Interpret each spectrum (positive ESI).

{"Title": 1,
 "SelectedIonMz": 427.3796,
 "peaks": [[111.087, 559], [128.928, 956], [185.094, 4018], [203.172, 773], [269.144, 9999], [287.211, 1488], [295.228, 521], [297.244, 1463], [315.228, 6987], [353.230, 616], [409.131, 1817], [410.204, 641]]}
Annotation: Ion formula probably C26H51O4+. A better scan would help confirm this. Much of the strong signal is not assigned to this ion. tR 0.7 min.

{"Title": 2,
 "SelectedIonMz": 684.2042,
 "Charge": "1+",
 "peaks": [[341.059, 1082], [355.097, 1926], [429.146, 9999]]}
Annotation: Reads as siloxane background ion. A better scan would help confirm this. tR 0.3 min.

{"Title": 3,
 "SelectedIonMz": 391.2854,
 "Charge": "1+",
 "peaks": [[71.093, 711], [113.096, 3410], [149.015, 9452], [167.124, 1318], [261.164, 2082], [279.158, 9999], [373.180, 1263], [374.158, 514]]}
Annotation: Ion formula probably C24H39O4+. Much of the strong signal is not assigned to this ion. tR 0.3 min.

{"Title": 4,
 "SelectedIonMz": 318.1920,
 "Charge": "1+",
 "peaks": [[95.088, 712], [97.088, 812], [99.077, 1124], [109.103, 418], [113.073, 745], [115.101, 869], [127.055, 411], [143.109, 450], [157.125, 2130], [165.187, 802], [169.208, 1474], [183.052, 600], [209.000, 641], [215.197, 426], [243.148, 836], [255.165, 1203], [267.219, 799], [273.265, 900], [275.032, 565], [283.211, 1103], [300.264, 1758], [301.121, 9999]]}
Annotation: Ion formula C15H28NO6+; adduct and structure open. A better scan would help confirm this. Much of the strong signal is not assigned to this ion. tR 0.6 min.

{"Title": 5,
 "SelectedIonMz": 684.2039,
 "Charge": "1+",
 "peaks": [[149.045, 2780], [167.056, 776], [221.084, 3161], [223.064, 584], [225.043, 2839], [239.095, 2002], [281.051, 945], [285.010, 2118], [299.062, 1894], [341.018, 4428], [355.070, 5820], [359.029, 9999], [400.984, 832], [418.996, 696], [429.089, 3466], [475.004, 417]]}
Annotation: Reads as siloxane background ion. tR 1.3 min.

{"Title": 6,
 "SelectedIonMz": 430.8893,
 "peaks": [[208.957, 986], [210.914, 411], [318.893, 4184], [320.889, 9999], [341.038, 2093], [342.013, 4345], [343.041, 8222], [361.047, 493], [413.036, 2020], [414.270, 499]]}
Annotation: Reads as inorganic or metal-containing ion. A better scan would help confirm this. tR 0.8 min.

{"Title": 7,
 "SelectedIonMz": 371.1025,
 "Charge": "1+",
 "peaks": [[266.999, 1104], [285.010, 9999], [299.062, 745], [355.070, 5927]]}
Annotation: Reads as siloxane background ion. A better scan would help confirm this. tR 1.1 min.

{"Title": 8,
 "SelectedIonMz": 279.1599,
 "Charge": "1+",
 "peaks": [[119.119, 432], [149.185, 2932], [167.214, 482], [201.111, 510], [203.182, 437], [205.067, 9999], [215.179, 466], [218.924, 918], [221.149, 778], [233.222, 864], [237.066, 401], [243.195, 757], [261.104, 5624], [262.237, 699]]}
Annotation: Ion formula C16H23O4+; adduct and structure open. A better scan would help confirm this. Much of the strong signal is not assigned to this ion. tR 0.6 min.

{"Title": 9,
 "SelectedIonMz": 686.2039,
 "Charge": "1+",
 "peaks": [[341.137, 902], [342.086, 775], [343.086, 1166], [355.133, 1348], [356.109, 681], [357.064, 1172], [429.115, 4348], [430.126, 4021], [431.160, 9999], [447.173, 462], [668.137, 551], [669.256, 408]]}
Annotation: Reads as siloxane background ion. A better scan would help confirm this. tR 0.5 min.

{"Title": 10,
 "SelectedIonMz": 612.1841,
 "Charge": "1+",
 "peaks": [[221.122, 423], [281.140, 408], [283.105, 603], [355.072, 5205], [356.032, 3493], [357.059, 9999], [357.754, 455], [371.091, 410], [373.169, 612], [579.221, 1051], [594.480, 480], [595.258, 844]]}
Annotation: Reads as siloxane background ion. A better scan would help confirm this. tR 0.3 min.

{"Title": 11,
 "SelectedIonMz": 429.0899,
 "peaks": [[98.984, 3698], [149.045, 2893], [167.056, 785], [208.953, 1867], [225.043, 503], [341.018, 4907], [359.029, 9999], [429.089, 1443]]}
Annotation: Reads as siloxane background ion. tR 0.3 min.

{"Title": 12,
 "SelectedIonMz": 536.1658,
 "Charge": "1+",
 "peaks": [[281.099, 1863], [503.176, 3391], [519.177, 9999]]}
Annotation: Reads as siloxane background ion. A better scan would help confirm this. tR 0.2 min.

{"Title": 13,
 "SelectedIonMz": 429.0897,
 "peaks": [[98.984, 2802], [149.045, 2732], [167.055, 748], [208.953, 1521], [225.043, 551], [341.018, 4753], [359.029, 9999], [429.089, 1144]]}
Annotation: Reads as siloxane background ion. tR 1.3 min.

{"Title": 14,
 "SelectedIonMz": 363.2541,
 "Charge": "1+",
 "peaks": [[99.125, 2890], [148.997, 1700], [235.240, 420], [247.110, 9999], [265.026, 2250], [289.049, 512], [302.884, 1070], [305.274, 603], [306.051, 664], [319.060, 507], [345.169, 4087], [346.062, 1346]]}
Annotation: Ion formula probably C22H35O4+. A better scan would help confirm this. Much of the strong signal is not assigned to this ion. tR 0.7 min.

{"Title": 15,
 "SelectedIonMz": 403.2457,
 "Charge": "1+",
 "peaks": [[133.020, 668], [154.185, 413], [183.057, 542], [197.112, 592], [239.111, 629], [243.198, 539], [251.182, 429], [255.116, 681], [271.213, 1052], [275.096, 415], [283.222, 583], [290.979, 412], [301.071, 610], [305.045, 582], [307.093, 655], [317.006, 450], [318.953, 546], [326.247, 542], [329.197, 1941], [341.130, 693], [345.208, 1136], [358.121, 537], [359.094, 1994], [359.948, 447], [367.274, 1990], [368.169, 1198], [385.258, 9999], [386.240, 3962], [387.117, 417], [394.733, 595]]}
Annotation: Ion formula probably C22H36NaO5+. Much of the strong signal is not assigned to this ion. tR 1.0 min.

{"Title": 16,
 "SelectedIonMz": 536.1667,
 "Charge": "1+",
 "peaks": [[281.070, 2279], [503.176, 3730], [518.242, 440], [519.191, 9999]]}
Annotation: Reads as siloxane background ion. A better scan would help confirm this. tR 1.2 min.

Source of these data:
Organism: Homo sapiens
Mass spectrometer: LTQ Orbitrap Velos
Preparation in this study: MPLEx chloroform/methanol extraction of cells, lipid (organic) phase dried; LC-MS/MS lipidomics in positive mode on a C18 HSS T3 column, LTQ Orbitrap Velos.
Material: primary lung fibroblasts
Treatment: mock infection (control)
Method: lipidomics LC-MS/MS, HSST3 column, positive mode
Time: 12 h
Title: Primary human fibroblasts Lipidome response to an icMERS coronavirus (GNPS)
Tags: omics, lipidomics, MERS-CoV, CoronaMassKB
